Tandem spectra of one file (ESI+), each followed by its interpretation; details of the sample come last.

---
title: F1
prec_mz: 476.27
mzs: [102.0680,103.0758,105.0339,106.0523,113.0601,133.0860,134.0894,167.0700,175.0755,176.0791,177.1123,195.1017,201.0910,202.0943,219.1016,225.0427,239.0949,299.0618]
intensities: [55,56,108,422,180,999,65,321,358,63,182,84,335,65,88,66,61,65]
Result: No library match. Formula: undetermined. Small ions: 113.0601 C6H9O2+, 103.0758 C5H11O2+. Retention time: 9.4 min.

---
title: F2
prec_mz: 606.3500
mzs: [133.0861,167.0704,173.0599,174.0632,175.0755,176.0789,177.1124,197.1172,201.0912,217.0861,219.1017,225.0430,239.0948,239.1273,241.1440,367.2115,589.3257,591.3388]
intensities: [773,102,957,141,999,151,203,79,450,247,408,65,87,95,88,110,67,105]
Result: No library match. Formula: undetermined. Retention time: 9.4 min.

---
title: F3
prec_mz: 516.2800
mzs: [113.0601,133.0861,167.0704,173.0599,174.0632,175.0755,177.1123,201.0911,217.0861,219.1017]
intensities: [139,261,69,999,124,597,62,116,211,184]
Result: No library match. Formula: undetermined. Small ions: 113.0601 C6H9O2+. Retention time: 9.4 min.

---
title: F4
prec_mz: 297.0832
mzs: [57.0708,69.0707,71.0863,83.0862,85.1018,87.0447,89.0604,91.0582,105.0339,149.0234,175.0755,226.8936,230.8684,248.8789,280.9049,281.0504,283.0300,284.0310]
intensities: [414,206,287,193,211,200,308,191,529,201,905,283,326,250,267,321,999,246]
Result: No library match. Formula: undetermined. Small ions: 89.0604 C4H9O2+, 87.0447 C4H7O2+, 85.1018 C6H13+, 83.0862 C6H11+, 71.0863 C5H11+, 69.0707 C5H9+. Often a marker: 89.0604 (polyethylene glycol unit); isomers are possible. Retention time: 9.4 min.

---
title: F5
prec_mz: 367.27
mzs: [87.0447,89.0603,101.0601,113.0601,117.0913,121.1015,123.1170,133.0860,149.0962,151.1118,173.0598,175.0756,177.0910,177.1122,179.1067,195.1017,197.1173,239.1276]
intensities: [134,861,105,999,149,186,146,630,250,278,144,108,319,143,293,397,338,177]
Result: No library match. Formula: undetermined. Small ions: 123.1170 C9H15+, 121.1015 C9H13+, 117.0913 C6H13O2+, 113.0601 C6H9O2+, 101.0601 C5H9O2+, 89.0603 C4H9O2+, 87.0447 C4H7O2+. Often a marker: 89.0603 (polyethylene glycol unit); isomers are possible. Retention time: 9.4 min.

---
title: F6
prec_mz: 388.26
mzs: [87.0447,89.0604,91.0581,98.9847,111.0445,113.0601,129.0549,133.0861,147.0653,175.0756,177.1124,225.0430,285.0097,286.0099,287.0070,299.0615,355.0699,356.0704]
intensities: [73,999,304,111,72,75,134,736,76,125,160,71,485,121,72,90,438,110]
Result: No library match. Formula: undetermined. Small ions: 129.0549 C6H9O3+, 113.0601 C6H9O2+, 111.0445 C6H7O2+, 89.0604 C4H9O2+, 87.0447 C4H7O2+. Often a marker: 89.0604 (polyethylene glycol unit); isomers are possible. Retention time: 9.4 min.

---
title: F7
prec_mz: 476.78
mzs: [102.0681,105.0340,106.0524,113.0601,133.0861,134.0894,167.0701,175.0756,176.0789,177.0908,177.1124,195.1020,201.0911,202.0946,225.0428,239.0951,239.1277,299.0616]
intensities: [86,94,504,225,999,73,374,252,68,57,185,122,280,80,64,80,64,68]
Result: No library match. Formula: undetermined. Small ions: 113.0601 C6H9O2+. Retention time: 9.4 min.

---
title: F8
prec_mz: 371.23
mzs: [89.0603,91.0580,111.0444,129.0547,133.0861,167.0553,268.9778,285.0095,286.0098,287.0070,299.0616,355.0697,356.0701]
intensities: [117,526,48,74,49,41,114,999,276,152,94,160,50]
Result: Likely siloxane background ion. Retention time: 9.4 min.

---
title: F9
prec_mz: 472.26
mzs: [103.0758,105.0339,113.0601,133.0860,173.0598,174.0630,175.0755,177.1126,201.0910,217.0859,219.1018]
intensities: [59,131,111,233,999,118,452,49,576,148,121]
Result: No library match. Formula: undetermined. Small ions: 113.0601 C6H9O2+, 103.0758 C5H11O2+. Retention time: 9.4 min.

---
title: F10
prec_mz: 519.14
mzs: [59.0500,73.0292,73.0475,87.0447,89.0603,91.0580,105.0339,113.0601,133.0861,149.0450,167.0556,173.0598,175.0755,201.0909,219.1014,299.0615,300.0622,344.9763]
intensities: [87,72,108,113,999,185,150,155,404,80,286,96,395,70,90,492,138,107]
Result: Likely metal adduct ion. Retention time: 9.4 min.

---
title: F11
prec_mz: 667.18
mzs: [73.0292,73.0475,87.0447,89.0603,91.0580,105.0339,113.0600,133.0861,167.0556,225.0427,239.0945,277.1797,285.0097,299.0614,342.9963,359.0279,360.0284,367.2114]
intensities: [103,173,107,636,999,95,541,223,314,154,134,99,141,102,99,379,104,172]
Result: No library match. Formula: undetermined. Small ions: 113.0600 C6H9O2+, 89.0603 C4H9O2+, 87.0447 C4H7O2+, 73.0292 C3H5O2+. Often a marker: 89.0603 (polyethylene glycol unit); isomers are possible. Retention time: 9.4 min.

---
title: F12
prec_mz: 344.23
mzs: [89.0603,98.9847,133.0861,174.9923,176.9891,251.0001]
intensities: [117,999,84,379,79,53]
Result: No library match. Formula: undetermined. Small ions: 89.0603 C4H9O2+. Retention time: 9.4 min.

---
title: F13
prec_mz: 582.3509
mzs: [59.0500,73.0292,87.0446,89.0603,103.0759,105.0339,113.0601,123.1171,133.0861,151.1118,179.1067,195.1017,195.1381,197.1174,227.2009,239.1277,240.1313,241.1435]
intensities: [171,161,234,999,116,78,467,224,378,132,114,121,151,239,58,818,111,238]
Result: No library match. Formula: undetermined. Small ions: 123.1171 C9H15+, 113.0601 C6H9O2+, 103.0759 C5H11O2+, 89.0603 C4H9O2+, 87.0446 C4H7O2+, 73.0292 C3H5O2+, 59.0500 C3H7O+. Often a marker: 89.0603 (polyethylene glycol unit); isomers are possible. Retention time: 9.4 min.

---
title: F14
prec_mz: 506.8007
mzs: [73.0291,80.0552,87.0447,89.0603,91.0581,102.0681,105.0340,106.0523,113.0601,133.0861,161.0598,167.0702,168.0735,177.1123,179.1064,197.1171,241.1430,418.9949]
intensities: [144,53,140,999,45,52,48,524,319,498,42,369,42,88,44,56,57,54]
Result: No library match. Formula: undetermined. Small ions: 113.0601 C6H9O2+, 89.0603 C4H9O2+, 87.0447 C4H7O2+, 73.0291 C3H5O2+. Often a marker: 89.0603 (polyethylene glycol unit); isomers are possible. Retention time: 9.4 min.

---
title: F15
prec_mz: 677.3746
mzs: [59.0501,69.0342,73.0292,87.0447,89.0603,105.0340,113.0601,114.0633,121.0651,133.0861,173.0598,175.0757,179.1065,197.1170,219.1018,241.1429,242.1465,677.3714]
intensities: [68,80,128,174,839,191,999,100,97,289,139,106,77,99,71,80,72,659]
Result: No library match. Formula: undetermined. Small ions: 121.0651 C8H9O+, 113.0601 C6H9O2+, 89.0603 C4H9O2+, 87.0447 C4H7O2+, 73.0292 C3H5O2+, 69.0342 C4H5O+. Often a marker: 89.0603 (polyethylene glycol unit); isomers are possible. Retention time: 9.4 min.

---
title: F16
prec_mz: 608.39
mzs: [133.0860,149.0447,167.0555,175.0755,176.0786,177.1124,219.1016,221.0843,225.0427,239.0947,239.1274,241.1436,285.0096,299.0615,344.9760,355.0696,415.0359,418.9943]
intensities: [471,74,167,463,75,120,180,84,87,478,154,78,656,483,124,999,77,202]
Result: Likely siloxane background ion. Retention time: 9.4 min.

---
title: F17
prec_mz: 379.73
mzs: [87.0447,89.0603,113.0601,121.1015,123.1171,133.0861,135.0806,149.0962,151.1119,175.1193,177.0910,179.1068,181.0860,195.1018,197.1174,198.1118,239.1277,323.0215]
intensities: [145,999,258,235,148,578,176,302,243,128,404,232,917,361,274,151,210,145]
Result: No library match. Formula: undetermined. Small ions: 123.1171 C9H15+, 121.1015 C9H13+, 113.0601 C6H9O2+, 89.0603 C4H9O2+, 87.0447 C4H7O2+. Often a marker: 89.0603 (polyethylene glycol unit); isomers are possible. Retention time: 9.5 min.

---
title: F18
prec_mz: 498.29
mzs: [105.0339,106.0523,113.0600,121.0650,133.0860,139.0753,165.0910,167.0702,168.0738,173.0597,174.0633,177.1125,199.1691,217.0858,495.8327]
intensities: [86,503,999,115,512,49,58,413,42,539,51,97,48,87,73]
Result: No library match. Formula: undetermined. Small ions: 121.0650 C8H9O+, 113.0600 C6H9O2+. Retention time: 9.5 min.

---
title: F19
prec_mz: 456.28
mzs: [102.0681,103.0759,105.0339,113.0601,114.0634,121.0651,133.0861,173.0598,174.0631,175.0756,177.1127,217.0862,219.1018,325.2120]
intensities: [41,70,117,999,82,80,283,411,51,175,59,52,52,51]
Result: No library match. Formula: undetermined. Small ions: 121.0651 C8H9O+, 113.0601 C6H9O2+, 103.0759 C5H11O2+. Retention time: 9.5 min.

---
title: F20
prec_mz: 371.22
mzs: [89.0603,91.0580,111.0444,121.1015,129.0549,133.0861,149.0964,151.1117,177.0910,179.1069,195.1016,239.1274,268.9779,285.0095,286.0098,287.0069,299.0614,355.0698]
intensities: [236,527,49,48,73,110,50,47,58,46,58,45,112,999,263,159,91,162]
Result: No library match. Formula: undetermined. Small ions: 149.0964 C10H13O+, 129.0549 C6H9O3+, 89.0603 C4H9O2+. Often a marker: 89.0603 (polyethylene glycol unit); isomers are possible. Retention time: 9.5 min.

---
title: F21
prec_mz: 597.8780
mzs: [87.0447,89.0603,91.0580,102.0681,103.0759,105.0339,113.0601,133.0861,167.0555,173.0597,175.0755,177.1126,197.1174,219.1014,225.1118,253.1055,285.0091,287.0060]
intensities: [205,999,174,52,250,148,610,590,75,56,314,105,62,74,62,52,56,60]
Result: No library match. Formula: undetermined. Small ions: 113.0601 C6H9O2+, 103.0759 C5H11O2+, 89.0603 C4H9O2+, 87.0447 C4H7O2+. Often a marker: 89.0603 (polyethylene glycol unit); isomers are possible. Retention time: 9.5 min.

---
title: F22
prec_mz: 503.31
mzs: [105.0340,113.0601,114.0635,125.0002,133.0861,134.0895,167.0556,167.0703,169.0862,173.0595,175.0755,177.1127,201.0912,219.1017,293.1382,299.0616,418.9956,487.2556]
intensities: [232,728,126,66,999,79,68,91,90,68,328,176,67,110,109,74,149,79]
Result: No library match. Formula: undetermined. Small ions: 113.0601 C6H9O2+. Retention time: 9.5 min.

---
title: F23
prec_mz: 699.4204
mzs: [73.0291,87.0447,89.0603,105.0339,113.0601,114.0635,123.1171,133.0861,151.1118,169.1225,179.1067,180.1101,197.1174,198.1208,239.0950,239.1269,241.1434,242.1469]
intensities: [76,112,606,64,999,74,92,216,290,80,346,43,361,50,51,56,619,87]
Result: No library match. Formula: undetermined. Small ions: 123.1171 C9H15+, 113.0601 C6H9O2+, 89.0603 C4H9O2+, 87.0447 C4H7O2+, 73.0291 C3H5O2+. Often a marker: 89.0603 (polyethylene glycol unit); isomers are possible. Retention time: 9.5 min.

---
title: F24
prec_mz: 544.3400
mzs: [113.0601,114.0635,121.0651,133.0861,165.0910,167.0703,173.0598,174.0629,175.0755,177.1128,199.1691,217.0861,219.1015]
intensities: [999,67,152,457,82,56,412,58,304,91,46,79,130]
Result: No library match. Formula: undetermined. Small ions: 121.0651 C8H9O+, 113.0601 C6H9O2+. Retention time: 9.5 min.

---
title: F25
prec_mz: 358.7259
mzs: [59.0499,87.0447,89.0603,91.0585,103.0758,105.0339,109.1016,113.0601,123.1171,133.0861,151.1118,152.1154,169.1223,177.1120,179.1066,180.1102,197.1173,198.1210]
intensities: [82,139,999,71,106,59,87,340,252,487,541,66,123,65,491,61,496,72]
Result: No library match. Formula: undetermined. Small ions: 123.1171 C9H15+, 113.0601 C6H9O2+, 109.1016 C8H13+, 103.0758 C5H11O2+, 89.0603 C4H9O2+, 87.0447 C4H7O2+, 59.0499 C3H7O+. Often a marker: 89.0603 (polyethylene glycol unit); isomers are possible. Retention time: 9.5 min.

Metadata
Organism or sample type: Theonella swinhoei
Mass spectrometer: Q Exactive
Run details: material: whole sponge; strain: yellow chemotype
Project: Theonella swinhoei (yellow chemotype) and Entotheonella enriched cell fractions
